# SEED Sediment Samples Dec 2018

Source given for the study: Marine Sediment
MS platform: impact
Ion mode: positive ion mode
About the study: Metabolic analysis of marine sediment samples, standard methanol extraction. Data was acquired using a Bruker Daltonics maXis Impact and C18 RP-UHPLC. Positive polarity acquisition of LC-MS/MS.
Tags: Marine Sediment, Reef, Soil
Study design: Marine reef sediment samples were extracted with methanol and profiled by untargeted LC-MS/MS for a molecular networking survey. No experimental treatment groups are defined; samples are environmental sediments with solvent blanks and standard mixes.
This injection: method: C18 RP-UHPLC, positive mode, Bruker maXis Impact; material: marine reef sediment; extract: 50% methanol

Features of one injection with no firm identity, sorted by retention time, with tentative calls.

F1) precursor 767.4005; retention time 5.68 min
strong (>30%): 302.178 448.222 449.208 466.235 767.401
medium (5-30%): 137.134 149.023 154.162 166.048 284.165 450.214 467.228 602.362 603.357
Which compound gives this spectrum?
Ion C44H55N4O8+, likely [M+H]+ of C44H54N4O8; structure open.
Peaks: m/z 149.023 C8H5O3+; m/z 284.165 C18H22NO2+; m/z 302.178 C21H22N2+•; m/z 448.222 C26H30N3O4+; m/z 449.208 C26H29N2O5+; m/z 467.228 C25H31N4O5+; m/z 602.362 C41H48NO3+ (C3H7N3O5 lost); m/z 603.357 C40H47N2O3+ (C4H8N2O5 lost); m/z 767.401 precursor

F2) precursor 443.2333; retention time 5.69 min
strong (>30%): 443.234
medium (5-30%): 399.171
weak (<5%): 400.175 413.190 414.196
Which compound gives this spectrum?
The ion is C28H31N2O3+. Likely class: Benzopyrans. This scan alone may not settle the call.
Peaks: m/z 399.171 C25H23N2O3+ (C3H8 lost); m/z 443.234 precursor

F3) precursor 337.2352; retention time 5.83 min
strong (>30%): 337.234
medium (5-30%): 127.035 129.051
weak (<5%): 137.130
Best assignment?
Ion formula probably C18H34NaO4+. This scan alone may not settle the call.

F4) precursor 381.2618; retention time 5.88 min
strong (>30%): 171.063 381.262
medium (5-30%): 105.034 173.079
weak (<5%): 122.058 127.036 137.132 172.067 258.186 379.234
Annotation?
Candidate ion formulas, none certain: C20H38NaO5+, score 0.09. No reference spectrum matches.

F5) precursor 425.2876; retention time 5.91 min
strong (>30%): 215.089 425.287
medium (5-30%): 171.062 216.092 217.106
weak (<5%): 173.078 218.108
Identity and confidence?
Ion C22H42NaO6+, likely [M+Na]+ of C22H42O6; structure open.
Peaks: m/z 171.062 C6H12NaO4+; m/z 173.078 C6H14NaO4+; m/z 215.089 C8H16NaO5+; m/z 217.106 C10H17O5+; m/z 425.287 precursor

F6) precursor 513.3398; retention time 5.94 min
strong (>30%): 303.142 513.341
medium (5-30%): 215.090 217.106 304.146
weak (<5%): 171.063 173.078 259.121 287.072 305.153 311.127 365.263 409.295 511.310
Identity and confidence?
Ion C26H50NaO8+, likely [M+Na]+ of C26H50O8; structure open.
Peaks: m/z 171.063 C6H12NaO4+; m/z 173.078 C6H14NaO4+; m/z 303.142 C12H24NaO7+; m/z 409.295 C24H41O5+ (C2H9NaO3 lost); m/z 513.341 precursor

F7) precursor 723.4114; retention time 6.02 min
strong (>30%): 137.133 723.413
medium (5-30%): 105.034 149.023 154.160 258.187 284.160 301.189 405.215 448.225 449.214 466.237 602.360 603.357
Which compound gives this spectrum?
Ion C43H55N4O6+, likely [M+H]+ of C43H54N4O6; structure open.
Peaks: m/z 105.034 C7H5O+; m/z 137.133 C10H17+; m/z 149.023 C8H5O3+; m/z 154.160 C10H20N+; m/z 284.160 C13H22N3O4+; m/z 405.215 C25H29N2O3+; m/z 466.237 C31H32NO3+; m/z 603.357 C40H47N2O3+ (C3H8N2O3 lost); m/z 723.413 precursor

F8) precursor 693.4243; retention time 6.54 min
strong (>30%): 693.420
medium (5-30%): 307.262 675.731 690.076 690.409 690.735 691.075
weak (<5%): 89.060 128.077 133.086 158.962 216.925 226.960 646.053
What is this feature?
Small ions: 133.086 C6H13O3+, 89.060 C4H9O2+. Possible markers: 133.086 (polyethylene glycol unit), 89.060 (polyethylene glycol unit). Formula: undetermined. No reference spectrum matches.

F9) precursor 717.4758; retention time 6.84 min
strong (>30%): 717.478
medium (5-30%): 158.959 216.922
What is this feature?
Ion formula probably C44H66N2O4P+. This scan alone may not settle the call.

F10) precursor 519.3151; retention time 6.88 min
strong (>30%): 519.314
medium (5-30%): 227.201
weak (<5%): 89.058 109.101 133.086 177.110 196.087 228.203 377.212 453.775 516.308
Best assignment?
Small ions: 133.086 C6H13O3+, 109.101 C8H13+. Formula: undetermined. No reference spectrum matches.

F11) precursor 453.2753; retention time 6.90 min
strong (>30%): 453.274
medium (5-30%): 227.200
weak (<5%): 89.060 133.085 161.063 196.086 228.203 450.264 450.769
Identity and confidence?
Tentatively Repaglinide, CCOc1cc(CC(=O)NC(CC(C)C)c2ccccc2N2CCCCC2)ccc1C(=O)O (C27H36N2O4, [M+H]+). This scan alone may not settle the call.
Peaks: m/z 227.200 C14H27O2+; m/z 453.274 precursor
Candidates for C27H36N2O4 [M+H]+, with the chance of each: 0.56 Repaglinide, CCOc1cc(CC(=O)NC(CC(C)C)c2ccccc2N2CCCCC2)ccc1C(=O)O; 0.44 something else

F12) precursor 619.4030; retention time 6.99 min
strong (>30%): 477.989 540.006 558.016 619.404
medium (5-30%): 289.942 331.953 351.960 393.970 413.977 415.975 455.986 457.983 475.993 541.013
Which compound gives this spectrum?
Ion formula probably C30H60NaO11+. Much of the strong signal is not assigned to this ion.

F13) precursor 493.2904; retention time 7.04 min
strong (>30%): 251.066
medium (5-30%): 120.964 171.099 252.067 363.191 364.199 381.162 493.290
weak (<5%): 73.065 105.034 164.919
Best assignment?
Ion C22H47NaO8P+, likely [M+Na]+ of C22H47O8P; structure open.
Peaks: m/z 171.099 C7H16NaO3+; m/z 251.066 C7H17NaO6P+; m/z 363.191 C15H33NaO6P+ (C7H14O2 lost); m/z 493.290 precursor

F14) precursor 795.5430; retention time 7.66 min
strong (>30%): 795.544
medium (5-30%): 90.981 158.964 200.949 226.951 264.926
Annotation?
Ion formula probably C39H80NaO14+. This ion alone may not settle the call.

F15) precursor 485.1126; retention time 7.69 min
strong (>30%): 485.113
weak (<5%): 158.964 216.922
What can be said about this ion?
Ion formula probably C23H21F3N2NaO3S+. This ion alone may not settle the call.

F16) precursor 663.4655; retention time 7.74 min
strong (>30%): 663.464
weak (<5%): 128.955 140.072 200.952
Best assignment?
The ion is C33H68NaO11+. This ion alone may not settle the call.

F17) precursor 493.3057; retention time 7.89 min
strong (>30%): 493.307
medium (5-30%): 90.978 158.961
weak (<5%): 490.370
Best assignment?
Ion formula probably C30H41N2O4+. This scan alone may not settle the call.

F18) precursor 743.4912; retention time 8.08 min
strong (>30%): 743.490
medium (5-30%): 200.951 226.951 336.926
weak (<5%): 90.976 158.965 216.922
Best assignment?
Ion formula probably C38H72NaO12+. This ion alone may not settle the call.

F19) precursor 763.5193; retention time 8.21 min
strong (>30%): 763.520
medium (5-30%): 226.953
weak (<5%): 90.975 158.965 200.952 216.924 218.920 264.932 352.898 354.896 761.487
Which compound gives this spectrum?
Ion formula probably C38H76NaO13+. This scan alone may not settle the call.

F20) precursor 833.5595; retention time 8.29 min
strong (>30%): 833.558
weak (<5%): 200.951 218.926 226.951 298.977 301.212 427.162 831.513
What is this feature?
Ion formula probably C42H82NaO14+. This ion alone may not settle the call.

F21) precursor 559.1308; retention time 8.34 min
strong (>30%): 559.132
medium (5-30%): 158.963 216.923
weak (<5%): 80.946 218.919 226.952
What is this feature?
Likely siloxane background ion. This scan alone may not settle the call.

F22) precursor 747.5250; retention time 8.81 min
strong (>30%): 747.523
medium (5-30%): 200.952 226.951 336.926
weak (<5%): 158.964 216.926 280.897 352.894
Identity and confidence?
Ion formula probably C38H76NaO12+. This scan alone may not settle the call.

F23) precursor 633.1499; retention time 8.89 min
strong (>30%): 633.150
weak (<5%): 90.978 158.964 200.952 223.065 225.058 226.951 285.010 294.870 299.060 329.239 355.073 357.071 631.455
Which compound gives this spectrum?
Ion formula probably C33H31Cl2N4O3S+. This scan alone may not settle the call.
Candidates for C33H30Cl2N4O3S [M+H]+, with the chance of each: 0.08 Cc1cc(C)c(C2C(C#N)=C(N)N(c3ccc(Cl)c([N+](=O)[O-])c3)C3=C2C(=O)CC(C)(C)C3)cc1CSc1ccc(Cl)cc1; 0.04 Cc1cc(CSc2ccc(Cl)cc2)c(C)c(C2C(C#N)=C(N)N(c3cc([N+](=O)[O-])ccc3Cl)C3=C2C(=O)CC(C)(C)C3)c1; 0.04 Cc1cc(C)c(C2C(C#N)=C(N)N(c3cc([N+](=O)[O-])ccc3Cl)C3=C2C(=O)CC(C)(C)C3)cc1CSc1ccc(Cl)cc1; 0.03 Cc1cc(C)c(C2C(C#N)=C(N)N(c3ccc(Cl)cc3[N+](=O)[O-])C3=C2C(=O)CC(C)(C)C3)cc1CSc1ccc(Cl)cc1; 0.03 Cc1cc(CSc2ccc(Cl)cc2)c(C)c(C2C(C#N)=C(N)N(c3ccc(Cl)c([N+](=O)[O-])c3)C3=C2C(=O)CC(C)(C)C3)c1; 0.78 something else

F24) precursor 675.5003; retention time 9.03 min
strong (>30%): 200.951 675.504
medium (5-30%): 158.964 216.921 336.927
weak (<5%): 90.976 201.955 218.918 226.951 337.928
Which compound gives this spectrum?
Likely inorganic or metal-containing ion.

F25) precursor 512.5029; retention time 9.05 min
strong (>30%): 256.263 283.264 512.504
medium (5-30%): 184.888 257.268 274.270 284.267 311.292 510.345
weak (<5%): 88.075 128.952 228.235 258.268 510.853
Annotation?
The ion is C32H66NO3+. This scan alone may not settle the call.
Peaks: m/z 256.263 C16H34NO+; m/z 283.264 C18H35O2+; m/z 512.504 precursor

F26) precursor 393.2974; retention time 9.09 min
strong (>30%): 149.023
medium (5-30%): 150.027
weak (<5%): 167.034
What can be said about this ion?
Ion C22H42NaO4+, likely [M+Na]+ of C22H42O4; structure open.

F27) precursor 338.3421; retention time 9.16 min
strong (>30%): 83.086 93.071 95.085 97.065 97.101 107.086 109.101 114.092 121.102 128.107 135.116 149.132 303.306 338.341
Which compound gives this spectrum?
Ion C22H44NO+, likely [M+H]+ of C22H43NO; structure open. Likely class: Fatty Acyls.
Peaks: m/z 83.086 C6H11+; m/z 95.085 C7H11+; m/z 97.065 C6H9O+; m/z 97.101 C7H13+; m/z 107.086 C8H11+; m/z 109.101 C8H13+; m/z 114.092 C6H12NO+; m/z 121.102 C9H13+; m/z 128.107 C7H14NO+; m/z 135.116 C10H15+; m/z 149.132 C11H17+ (C11H27NO lost); m/z 338.341 precursor

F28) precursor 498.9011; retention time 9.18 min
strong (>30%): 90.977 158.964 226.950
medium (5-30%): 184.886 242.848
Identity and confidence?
Likely inorganic or metal-containing ion.

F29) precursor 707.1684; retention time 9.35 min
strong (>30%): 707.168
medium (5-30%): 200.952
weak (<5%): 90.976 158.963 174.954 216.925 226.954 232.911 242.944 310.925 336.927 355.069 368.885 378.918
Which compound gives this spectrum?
Likely siloxane background ion. This scan alone may not settle the call.
